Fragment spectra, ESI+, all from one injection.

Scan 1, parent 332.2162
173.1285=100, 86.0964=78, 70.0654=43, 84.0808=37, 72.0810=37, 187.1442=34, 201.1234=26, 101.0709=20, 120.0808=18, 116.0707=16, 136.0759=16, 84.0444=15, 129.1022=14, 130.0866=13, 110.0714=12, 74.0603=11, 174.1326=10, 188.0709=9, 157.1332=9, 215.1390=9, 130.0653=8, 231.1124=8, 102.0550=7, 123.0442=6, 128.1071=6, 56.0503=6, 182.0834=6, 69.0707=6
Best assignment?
Likely formula C15H29N3O5 ([M+H]+, ion C15H30N3O5+). Confidence 0.98. Observed at 107 s.
Peaks: 56.0503 = C3H6N+; 69.0707 = C5H9+; 70.0654 = C4H8N+; 72.0810 = C4H10N+; 74.0603 = C3H8NO+; 84.0444 = C4H6NO+; 84.0808 = C5H10N+; 86.0964 = C5H12N+; 101.0709 = C4H9N2O+; 102.0550 = C4H8NO2+; 110.0714 = C5H8N3+; 116.0707 = C5H10NO2+; 120.0808 = C8H10N+; 123.0442 = C7H7O2+; 128.1071 = C7H14NO+; 129.1022 = C6H13N2O+; 130.0653 = C9H8N+; 130.0866 = C6H12NO2+; 136.0759 = C8H10NO+; 157.1332 = C8H17N2O+; 173.1285 = C8H17N2O2+; 187.1442 = C9H19N2O2+; 201.1234 = C9H17N2O3+; 215.1390 = C10H19N2O3+
Ranked candidates for C15H29N3O5 [M+H]+: 0.30 Thr-Val-Ile, CCC(C)C(NC(=O)C(NC(=O)C(N)C(C)O)C(C)C)C(=O)O; 0.11 Thr-Val-Leu, CC(C)CC(NC(=O)C(NC(=O)C(N)C(C)O)C(C)C)C(=O)O; 0.59 none of these

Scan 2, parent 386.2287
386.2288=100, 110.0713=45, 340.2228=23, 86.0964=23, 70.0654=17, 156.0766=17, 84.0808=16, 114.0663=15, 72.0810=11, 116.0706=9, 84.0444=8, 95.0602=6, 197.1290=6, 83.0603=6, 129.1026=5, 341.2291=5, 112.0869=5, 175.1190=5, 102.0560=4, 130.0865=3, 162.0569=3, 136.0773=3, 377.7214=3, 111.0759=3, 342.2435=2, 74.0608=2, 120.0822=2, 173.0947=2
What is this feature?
Best ion formula, uncertain: C18H32N3O6+. Confidence 0.74. Observed at 99 s.
Peaks: 70.0654 = C4H8N+; 72.0810 = C4H10N+; 74.0608 = C3H8NO+; 83.0603 = C4H7N2+; 84.0444 = C4H6NO+; 84.0808 = C5H10N+; 86.0964 = C5H12N+; 95.0602 = C5H7N2+; 102.0560 = C4H8NO2+; 110.0713 = C5H8N3+; 112.0869 = C5H10N3+; 114.0663 = C4H8N3O+; 116.0706 = C5H10NO2+; 120.0822 = C8H10N+; 129.1026 = C6H13N2O+; 130.0865 = C6H12NO2+; 156.0766 = C6H10N3O2+; 197.1290 = C10H17N2O2+; 340.2228 = C17H30N3O4+ (CH2O2 lost); 386.2288 = precursor

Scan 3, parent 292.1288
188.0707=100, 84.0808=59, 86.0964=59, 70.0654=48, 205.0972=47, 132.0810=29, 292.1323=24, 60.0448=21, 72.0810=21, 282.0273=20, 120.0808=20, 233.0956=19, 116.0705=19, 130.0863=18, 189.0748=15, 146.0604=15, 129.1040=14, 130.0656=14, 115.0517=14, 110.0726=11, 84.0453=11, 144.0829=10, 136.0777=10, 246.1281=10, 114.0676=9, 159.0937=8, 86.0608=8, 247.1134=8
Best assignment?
Likely NC(CO)C(=O)NC(Cc1c[nH]c2ccccc12)C(=O)O or a close isomer (C14H17N3O4, [M+H]+). Likely class: Carboxylic acids and derivatives. Confidence 0.71. Observed at 97 s.
Peaks: 60.0448 = C2H6NO+; 70.0654 = C4H8N+; 72.0810 = C4H10N+; 84.0453 = C4H6NO+; 84.0808 = C5H10N+; 86.0608 = C4H8NO+; 86.0964 = C5H12N+; 115.0517 = C4H7N2O2+; 116.0705 = C5H10NO2+; 120.0808 = C8H10N+; 130.0656 = C9H8N+; 130.0863 = C6H12NO2+; 132.0810 = C9H10N+; 146.0604 = C9H8NO+; 188.0707 = C11H10NO2+; 205.0972 = C11H13N2O2+ (C3H5NO2 lost); 292.1323 = precursor
Ranked candidates for C14H17N3O4 [M+H]+: 0.71 NC(CO)C(=O)NC(Cc1c[nH]c2ccccc12)C(=O)O; 0.29 none of these

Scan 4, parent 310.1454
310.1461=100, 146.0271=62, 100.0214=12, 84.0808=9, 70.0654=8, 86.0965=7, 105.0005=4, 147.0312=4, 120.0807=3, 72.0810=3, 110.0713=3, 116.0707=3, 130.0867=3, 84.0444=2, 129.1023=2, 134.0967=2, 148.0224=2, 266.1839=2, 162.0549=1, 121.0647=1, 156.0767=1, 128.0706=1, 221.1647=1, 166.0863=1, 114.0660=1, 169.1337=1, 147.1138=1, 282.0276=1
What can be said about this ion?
Ranked ion formulas (unconfirmed): C16H24NO3S+ 0.53. Top candidate: [M+H]+ of C16H23NO3S. Under C16H24NO3S+: main product ions: 146.0271 C5H8NO2S+, 130.0867 C6H12NO2+, 120.0807 C8H10N+, 116.0707 C5H10NO2+, 105.0005 C3H5O2S+, 100.0214 C4H6NS+, 86.0965 C5H12N+, 84.0808 C5H10N+, 72.0810 C4H10N+, 70.0654 C4H8N+. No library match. Observed at 98 s.

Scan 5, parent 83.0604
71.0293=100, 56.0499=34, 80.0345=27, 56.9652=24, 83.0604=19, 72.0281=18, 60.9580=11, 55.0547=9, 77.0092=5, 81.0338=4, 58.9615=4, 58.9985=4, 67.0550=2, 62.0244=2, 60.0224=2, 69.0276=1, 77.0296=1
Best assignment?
Mass differences fit HCN to 56.0499. By mass alone: 56.0499 C3H6N+, 55.0547 C4H7+. Formula: undetermined. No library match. Observed at 103 s.

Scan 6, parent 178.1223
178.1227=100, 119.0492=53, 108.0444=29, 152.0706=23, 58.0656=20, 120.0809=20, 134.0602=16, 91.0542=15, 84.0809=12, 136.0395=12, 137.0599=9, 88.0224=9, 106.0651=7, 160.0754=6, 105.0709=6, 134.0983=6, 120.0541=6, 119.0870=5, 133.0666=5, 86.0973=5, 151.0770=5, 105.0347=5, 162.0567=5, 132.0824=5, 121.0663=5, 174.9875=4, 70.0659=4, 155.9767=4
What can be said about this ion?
Likely formula C11H15NO ([M+H]+, ion C11H16NO+). Confidence 0.80. Observed at 104 s.
Peaks: 58.0656 = C3H8N+; 70.0659 = C4H8N+; 84.0809 = C5H10N+ (C6H6O lost); 86.0973 = C5H12N+ (C6H4O lost); 91.0542 = C7H7+ (C4H9NO lost); 105.0347 = C7H5O+ (C4H11N lost); 105.0709 = C8H9+ (C3H7NO lost); 106.0651 = C7H8N+ (C4H8O lost); 108.0444 = C6H6NO+ (C5H10 lost); 119.0492 = C8H7O+ (C3H9N lost); 119.0870 = C9H11+ (C2H5NO lost); 120.0809 = C8H10N+ (C3H6O lost); 121.0663 = C8H9O+ (C3H7N lost); 134.0602 = C8H8NO+ (C3H8 lost); 178.1227 = precursor

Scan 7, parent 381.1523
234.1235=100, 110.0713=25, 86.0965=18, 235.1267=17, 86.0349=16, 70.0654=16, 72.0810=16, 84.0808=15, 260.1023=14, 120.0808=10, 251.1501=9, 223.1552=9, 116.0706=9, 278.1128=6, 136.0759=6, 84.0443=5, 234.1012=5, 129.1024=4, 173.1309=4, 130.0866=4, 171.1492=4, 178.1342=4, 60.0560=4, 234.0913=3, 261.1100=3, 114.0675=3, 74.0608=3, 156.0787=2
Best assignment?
By mass alone: 116.0706 C5H10NO2+, 86.0965 C5H12N+, 84.0808 C5H10N+, 72.0810 C4H10N+, 70.0654 C4H8N+. Formula: undetermined. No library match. Observed at 105 s.

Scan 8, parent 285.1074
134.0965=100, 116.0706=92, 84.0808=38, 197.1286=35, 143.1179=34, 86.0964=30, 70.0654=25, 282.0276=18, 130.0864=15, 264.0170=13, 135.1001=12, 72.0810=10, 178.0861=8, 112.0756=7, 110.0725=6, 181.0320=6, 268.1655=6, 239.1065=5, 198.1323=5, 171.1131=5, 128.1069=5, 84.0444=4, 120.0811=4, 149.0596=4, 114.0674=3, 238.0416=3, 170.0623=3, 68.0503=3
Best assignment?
By mass alone: 134.0965 C9H12N+, 116.0706 C5H10NO2+, 86.0964 C5H12N+, 84.0808 C5H10N+, 72.0810 C4H10N+, 70.0654 C4H8N+. Ranked ion formulas (unconfirmed): C12H17N2O6+ 0.21. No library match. Observed at 104 s.

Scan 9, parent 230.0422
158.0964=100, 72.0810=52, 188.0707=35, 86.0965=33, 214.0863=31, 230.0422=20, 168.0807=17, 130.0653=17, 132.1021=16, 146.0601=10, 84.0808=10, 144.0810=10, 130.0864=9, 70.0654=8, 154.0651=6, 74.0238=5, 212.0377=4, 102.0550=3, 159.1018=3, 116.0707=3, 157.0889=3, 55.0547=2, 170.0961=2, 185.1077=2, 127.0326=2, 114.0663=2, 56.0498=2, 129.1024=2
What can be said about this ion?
Ion formula C10H9NNaO4+; adduct and structure open. This ion alone may not settle the call. Much of the strong signal is not assigned to this ion. Observed at 106 s.

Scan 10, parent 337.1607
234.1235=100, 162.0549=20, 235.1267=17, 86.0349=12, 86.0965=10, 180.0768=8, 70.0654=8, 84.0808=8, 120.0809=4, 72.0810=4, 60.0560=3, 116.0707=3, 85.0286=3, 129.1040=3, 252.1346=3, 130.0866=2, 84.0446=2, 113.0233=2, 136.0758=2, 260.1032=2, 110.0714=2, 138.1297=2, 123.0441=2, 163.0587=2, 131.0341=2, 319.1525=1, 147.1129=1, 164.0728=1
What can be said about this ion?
Likely metal adduct ion. Confidence 0.54. Observed at 105 s.

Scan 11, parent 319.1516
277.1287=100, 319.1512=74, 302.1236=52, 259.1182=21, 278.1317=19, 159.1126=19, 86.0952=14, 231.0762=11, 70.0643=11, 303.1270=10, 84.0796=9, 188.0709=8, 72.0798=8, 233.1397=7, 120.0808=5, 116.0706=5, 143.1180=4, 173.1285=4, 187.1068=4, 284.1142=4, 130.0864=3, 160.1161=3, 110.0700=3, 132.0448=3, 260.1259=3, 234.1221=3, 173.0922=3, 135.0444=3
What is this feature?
Mass differences fit NH3 to 302.1236. By mass alone: 116.0706 C5H10NO2+, 86.0952 C5H12N+, 84.0796 C5H10N+, 72.0798 C4H10N+, 70.0643 C4H8N+. Ranked ion formulas (unconfirmed): C13H23N2O7+ 0.33. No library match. Observed at 104 s.

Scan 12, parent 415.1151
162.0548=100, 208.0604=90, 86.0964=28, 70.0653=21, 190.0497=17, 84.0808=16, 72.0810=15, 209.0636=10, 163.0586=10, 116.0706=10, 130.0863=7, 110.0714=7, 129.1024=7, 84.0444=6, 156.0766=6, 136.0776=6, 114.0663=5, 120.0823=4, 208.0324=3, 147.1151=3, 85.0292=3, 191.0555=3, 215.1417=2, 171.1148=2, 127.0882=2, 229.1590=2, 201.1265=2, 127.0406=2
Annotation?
Best ion formula, uncertain: C20H19N2O8+. Confidence 0.71. Observed at 102 s.
Peaks: 70.0653 = C4H8N+; 72.0810 = C4H10N+; 84.0444 = C4H6NO+; 84.0808 = C5H10N+; 116.0706 = C5H10NO2+; 120.0823 = C8H10N+; 130.0863 = C6H12NO2+; 162.0548 = C9H8NO2+; 190.0497 = C10H8NO3+; 208.0604 = C10H10NO4+

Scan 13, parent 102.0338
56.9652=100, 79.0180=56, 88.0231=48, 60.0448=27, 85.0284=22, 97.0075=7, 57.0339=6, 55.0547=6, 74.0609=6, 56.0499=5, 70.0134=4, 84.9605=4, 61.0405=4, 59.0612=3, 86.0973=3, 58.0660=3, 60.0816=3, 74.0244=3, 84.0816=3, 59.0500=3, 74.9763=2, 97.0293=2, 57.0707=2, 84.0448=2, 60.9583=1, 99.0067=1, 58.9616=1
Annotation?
Formula: undetermined. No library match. Observed at 103 s.

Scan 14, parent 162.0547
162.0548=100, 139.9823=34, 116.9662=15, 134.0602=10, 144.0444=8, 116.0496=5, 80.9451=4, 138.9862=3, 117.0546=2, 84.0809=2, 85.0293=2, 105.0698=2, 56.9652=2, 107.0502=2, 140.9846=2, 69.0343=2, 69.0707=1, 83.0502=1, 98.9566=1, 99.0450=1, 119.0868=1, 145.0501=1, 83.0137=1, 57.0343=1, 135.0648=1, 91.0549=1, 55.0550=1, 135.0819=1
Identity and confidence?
Likely formula C9H7NO2 ([M+H]+, ion C9H8NO2+). Observed at 107 s.

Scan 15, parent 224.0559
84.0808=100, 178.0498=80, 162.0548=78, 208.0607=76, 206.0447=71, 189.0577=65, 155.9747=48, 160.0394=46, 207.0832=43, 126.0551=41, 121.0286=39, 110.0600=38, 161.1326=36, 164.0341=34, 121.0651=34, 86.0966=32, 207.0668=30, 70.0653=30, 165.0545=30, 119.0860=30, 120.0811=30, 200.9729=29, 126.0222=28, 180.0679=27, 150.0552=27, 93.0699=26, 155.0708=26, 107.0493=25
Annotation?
Best ion formula, uncertain: C10H10NO5+. Observed at 101 s.

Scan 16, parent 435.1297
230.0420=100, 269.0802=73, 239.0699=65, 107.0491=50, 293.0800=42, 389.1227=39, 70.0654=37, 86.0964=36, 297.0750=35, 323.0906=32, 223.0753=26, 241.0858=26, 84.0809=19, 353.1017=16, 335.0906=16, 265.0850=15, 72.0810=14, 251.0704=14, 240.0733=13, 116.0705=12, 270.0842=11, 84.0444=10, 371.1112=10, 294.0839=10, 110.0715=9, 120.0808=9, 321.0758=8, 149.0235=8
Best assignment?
Mass differences fit CH2O2 to 389.1227. By mass alone: 120.0808 C8H10N+, 116.0705 C5H10NO2+, 86.0964 C5H12N+, 84.0809 C5H10N+, 72.0810 C4H10N+, 70.0654 C4H8N+. Ranked ion formulas (unconfirmed): C22H19N4O6+ 0.14. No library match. Observed at 98 s.

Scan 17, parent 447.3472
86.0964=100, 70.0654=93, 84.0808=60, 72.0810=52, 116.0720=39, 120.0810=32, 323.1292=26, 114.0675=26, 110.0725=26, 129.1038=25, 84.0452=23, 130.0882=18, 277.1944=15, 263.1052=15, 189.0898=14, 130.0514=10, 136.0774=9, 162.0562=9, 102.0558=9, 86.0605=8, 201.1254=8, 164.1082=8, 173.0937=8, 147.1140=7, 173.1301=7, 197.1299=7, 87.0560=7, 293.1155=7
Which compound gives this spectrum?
By mass alone: 129.1038 C6H13N2O+, 120.0810 C8H10N+, 116.0720 C5H10NO2+, 102.0558 C4H8NO2+, 87.0560 C3H7N2O+, 86.0964 C5H12N+, 86.0605 C4H8NO+, 84.0808 C5H10N+, 84.0452 C4H6NO+, 72.0810 C4H10N+, 70.0654 C4H8N+. Formula: undetermined. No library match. Observed at 97 s.

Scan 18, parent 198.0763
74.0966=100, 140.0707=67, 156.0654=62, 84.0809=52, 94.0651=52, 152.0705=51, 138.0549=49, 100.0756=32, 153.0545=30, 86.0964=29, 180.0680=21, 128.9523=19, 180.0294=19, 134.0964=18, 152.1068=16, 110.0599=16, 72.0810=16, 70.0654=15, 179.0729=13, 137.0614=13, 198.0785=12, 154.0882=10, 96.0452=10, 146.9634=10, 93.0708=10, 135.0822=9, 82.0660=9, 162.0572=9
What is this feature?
Likely formula C9H11NO4 ([M+H]+, ion C9H12NO4+). Confidence 0.72. Observed at 106 s.
Peaks: 70.0654 = C4H8N+; 82.0660 = C5H8N+; 84.0809 = C5H10N+; 93.0708 = C7H9+; 94.0651 = C6H8N+; 96.0452 = C5H6NO+; 100.0756 = C5H10NO+ (C4H2O3 lost); 110.0599 = C6H8NO+ (C3H4O3 lost); 138.0549 = C7H8NO2+ (C2H4O2 lost); 140.0707 = C7H10NO2+ (C2H2O2 lost); 152.0705 = C8H10NO2+ (CH2O2 lost); 153.0545 = C8H9O3+ (CH3NO lost); 156.0654 = C7H10NO3+ (C2H2O lost); 198.0785 = precursor

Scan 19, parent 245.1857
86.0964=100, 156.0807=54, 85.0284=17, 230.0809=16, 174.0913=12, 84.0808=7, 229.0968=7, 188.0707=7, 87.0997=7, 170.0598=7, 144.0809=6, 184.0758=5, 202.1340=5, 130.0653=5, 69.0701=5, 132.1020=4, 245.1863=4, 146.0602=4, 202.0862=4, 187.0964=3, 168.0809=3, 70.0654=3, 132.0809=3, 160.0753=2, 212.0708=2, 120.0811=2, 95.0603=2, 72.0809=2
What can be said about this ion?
Likely Leucylleucine, CC(C)CC(N)C(=O)NC(CC(C)C)C(=O)O or a close isomer (C12H24N2O3, [M+H]+). Likely class: Carboxylic acids and derivatives. Confidence 0.73. Observed at 99 s.
Peaks: 69.0701 = C5H9+; 84.0808 = C5H10N+; 85.0284 = C4H5O2+; 86.0964 = C5H12N+; 130.0653 = C9H8N+; 132.1020 = C6H14NO2+; 245.1863 = precursor

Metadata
Sample origin: Mus musculus
Instrument: Q-Exactive
Preparation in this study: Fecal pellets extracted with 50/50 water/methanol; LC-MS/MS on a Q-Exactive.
Cage: 11
Setting: On counter
Treatment: room air control
Material: feces
Latitude and longitude as deposited: 32.84 N, 117.26 W
Genotype: LDLR knockout
Time: collection 1
Extract: 50/50 water/methanol
Dose: 4 weeks
Medium: high-fat diet
Title: Mouse Fecal Metabolites
